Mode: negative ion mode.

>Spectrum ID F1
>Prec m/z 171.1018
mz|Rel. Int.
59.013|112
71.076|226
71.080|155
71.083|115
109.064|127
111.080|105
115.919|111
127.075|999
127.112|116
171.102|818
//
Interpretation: Unknown. The spectrum may be mixed. Elutes at 9.4 min. CE 21.5.

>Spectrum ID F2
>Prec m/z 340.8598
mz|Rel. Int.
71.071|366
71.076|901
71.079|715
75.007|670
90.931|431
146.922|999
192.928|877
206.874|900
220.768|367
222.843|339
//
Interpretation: Reads as inorganic or metal-containing ion. Confidence 0.80. The spectrum may be mixed. Elutes at 9.8 min. CE 21.5.

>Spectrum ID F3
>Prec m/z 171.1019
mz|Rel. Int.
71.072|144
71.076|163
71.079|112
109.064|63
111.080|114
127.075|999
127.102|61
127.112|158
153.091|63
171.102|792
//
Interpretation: Unknown. The spectrum may be mixed. Elutes at 9.9 min. CE 21.5.

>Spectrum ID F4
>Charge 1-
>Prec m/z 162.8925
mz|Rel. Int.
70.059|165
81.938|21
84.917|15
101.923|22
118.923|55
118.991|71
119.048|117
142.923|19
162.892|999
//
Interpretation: Reads as inorganic or metal-containing ion. A better scan would help confirm this. Confidence 0.78. Elutes at 10.0 min. CE 21.5.

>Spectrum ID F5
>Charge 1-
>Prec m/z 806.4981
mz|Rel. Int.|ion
277.217|999|C18H29O2-
806.497|501|C44H73NO10P- (precursor)
//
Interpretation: Likely the lipid PS 38:6 (C44H74NO10P, [M-H]-). Confidence 0.83. Elutes at 10.5 min. CE 21.5.

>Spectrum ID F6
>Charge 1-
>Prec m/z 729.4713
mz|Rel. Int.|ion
70.051|565|
81.054|61|
116.125|59|
183.856|71|
239.201|713|C15H27O2-
279.234|248|C18H31O2-
349.793|65|
415.229|71|
439.874|63|
729.473|999|C39H70O10P- (precursor)
//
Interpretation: Tentative composition C39H70O10P-. Elutes at 11.3 min. CE 21.5.

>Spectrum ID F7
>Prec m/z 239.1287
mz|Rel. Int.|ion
70.104|63|
106.018|65|
154.063|136|C8H10O3-•
177.167|63|
195.138|999|C12H19O2- loss of CO2
206.943|135|
223.028|174|
239.128|275|C13H19O4- (precursor)
//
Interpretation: Tentative composition C13H19O4-. The call may need more than this one scan. Confidence 0.70. Elutes at 12.2 min. CE 21.5.

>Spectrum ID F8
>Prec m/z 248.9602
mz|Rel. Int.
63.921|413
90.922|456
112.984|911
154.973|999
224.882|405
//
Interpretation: Reads as inorganic or metal-containing ion. Confidence 0.65. Elutes at 12.5 min. CE 21.5.

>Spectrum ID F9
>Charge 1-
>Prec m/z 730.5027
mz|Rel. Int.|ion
71.087|104|C5H11-
71.091|60|
253.218|59|C16H29O2-
255.233|75|C16H31O2-
279.232|68|
280.237|58|
295.228|999|C18H31O3-
730.507|149|C39H73NO9P- (precursor)
//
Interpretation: Likely the lipid PE 34:2;O (C39H74NO9P, [M-H]-). Confidence 0.88. Elutes at 12.9 min. CE 21.5.

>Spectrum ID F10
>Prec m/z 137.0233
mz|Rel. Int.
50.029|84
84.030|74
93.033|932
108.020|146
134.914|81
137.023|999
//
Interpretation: Mass differences fit CO2 to 93.033. Elutes at 12.9 min. CE 21.5.

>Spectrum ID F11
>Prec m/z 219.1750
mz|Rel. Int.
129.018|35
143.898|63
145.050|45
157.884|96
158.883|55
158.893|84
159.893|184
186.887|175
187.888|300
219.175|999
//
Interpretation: Reads as inorganic or metal-containing ion. Confidence 0.80. The spectrum may be mixed. Elutes at 13.5 min. CE 21.5.

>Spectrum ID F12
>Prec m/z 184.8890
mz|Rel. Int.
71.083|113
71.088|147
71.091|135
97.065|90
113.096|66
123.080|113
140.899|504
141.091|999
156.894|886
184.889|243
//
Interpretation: Mass differences fit CO to 156.894, CO2 to 140.899. The spectrum may be mixed. Elutes at 13.7 min. CE 21.5.

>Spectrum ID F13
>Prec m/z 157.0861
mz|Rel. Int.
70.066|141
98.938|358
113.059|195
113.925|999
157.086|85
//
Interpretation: Reads as inorganic or metal-containing ion. Confidence 0.80. The spectrum may be mixed. Elutes at 14.2 min. CE 21.5.

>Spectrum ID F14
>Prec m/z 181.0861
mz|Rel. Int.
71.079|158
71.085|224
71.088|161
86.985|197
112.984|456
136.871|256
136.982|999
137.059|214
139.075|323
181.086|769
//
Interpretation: Mass differences fit C2H2O to 139.075. The spectrum may be mixed. Elutes at 16.5 min. CE 21.5.

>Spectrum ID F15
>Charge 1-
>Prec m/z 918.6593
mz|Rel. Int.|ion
70.974|67|
70.978|55|
241.217|195|C15H29O2-
279.233|563|C18H31O2-
438.262|63|C20H41NO7P-
700.493|999|C38H71NO8P-
//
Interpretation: Tentative composition C53H93NO9P-. Confidence 0.51. Elutes at 16.9 min. CE 21.5.

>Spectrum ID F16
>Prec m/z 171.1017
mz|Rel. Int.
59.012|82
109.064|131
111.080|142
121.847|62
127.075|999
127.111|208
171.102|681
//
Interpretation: Not annotated. The spectrum may be mixed. Elutes at 17.5 min. CE 21.5.

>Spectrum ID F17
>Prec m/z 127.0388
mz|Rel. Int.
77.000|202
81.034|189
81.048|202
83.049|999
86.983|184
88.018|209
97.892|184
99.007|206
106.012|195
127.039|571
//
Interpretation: Mass differences fit C2H4 to 99.007, CO2 to 83.049, CH2O2 to 81.034. Elutes at 17.8 min. CE 21.5.

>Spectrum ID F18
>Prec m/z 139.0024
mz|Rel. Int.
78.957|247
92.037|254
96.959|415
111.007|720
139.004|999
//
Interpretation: Tentative composition C6H3O4-. Elutes at 18.0 min. CE 21.5.

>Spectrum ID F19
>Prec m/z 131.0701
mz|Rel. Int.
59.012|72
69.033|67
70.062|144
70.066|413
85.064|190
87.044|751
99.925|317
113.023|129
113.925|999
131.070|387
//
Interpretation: Unknown. The spectrum may be mixed. Elutes at 18.3 min. CE 21.5.

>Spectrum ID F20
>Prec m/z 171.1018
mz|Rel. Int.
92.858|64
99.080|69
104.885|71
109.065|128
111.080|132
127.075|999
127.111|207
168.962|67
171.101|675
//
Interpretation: No confident match or formula. The spectrum may be mixed. Elutes at 20.2 min. CE 21.5.

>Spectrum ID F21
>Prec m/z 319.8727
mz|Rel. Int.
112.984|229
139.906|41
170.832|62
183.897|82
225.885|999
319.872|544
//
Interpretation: Reads as inorganic or metal-containing ion. Confidence 0.80. Elutes at 20.3 min. CE 21.5.

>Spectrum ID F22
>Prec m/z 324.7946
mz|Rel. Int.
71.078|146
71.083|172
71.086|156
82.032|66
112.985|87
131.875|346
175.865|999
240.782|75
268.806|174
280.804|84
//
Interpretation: Reads as inorganic or metal-containing ion. Confidence 0.65. Elutes at 20.3 min. CE 21.5.

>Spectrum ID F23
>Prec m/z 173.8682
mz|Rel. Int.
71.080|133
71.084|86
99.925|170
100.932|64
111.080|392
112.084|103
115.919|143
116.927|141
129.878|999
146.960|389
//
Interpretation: Reads as inorganic or metal-containing ion. Confidence 0.80. Elutes at 20.3 min. CE 21.5.

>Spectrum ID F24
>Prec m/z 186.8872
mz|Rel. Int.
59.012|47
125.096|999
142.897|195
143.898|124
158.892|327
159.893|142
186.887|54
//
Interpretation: Reads as inorganic or metal-containing ion. Confidence 0.80. The spectrum may be mixed. Elutes at 20.3 min. CE 21.5.

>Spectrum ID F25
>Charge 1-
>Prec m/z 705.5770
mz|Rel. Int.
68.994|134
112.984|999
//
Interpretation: Tentative composition C40H78N2NaO6-. This ion alone may not settle the call. Elutes at 21.2 min. CE 21.5.

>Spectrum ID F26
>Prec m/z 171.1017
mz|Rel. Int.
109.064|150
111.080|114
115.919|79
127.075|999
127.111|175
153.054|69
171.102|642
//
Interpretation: Unknown. The spectrum may be mixed. Elutes at 21.3 min. CE 21.5.

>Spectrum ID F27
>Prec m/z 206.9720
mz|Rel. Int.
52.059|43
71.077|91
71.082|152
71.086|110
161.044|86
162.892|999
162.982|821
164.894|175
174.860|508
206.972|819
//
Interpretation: Reads as inorganic or metal-containing ion. Confidence 0.80. The spectrum may be mixed. Elutes at 21.8 min. CE 21.5.

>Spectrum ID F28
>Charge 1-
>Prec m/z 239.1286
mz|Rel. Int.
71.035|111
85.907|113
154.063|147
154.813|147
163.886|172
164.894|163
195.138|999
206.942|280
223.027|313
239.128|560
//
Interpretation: Tentative composition C13H19O4-. The call may need more than this one scan. Elutes at 23.3 min. CE 21.5.

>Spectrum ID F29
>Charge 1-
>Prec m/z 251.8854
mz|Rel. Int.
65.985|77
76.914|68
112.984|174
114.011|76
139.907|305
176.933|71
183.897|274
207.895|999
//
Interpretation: Reads as inorganic or metal-containing ion. Confidence 0.80. Elutes at 25.0 min. CE 21.5.

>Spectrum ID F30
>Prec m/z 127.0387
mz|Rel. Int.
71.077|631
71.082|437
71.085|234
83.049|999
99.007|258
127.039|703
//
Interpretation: Mass differences fit C2H4 to 99.007, CO2 to 83.049. Elutes at 25.0 min. CE 21.5.

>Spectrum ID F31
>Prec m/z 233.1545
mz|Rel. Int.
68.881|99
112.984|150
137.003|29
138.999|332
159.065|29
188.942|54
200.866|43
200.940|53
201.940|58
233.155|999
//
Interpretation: Tentative composition C15H21O2-. This ion alone may not settle the call. The spectrum may be mixed. Elutes at 28.8 min. CE 21.5.

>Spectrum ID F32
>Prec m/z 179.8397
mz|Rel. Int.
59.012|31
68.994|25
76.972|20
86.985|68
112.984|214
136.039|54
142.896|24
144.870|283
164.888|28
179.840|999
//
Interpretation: Reads as inorganic or metal-containing ion. Confidence 0.80. Elutes at 29.1 min. CE 21.5.

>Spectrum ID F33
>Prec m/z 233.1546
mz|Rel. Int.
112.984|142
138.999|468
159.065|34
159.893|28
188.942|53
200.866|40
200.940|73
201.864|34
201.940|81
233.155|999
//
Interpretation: Tentative composition C15H21O2-. This ion alone may not settle the call. The spectrum may be mixed. Elutes at 29.4 min. CE 21.5.

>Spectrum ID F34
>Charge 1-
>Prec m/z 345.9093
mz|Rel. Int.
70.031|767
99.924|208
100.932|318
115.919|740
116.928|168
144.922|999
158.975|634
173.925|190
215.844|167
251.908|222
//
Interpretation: Reads as inorganic or metal-containing ion. Confidence 0.80. Elutes at 31.9 min. CE 21.5.

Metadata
Organism or sample type: Solanum lycopersicum
Acquired on: Thermo Q Exactive Plus Orbitrap
Material: roots
Method: C30 reversed phase, negative mode
Extract: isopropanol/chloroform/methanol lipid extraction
Strain: Moneymaker
Treatment: control (no waterlogging)
Sample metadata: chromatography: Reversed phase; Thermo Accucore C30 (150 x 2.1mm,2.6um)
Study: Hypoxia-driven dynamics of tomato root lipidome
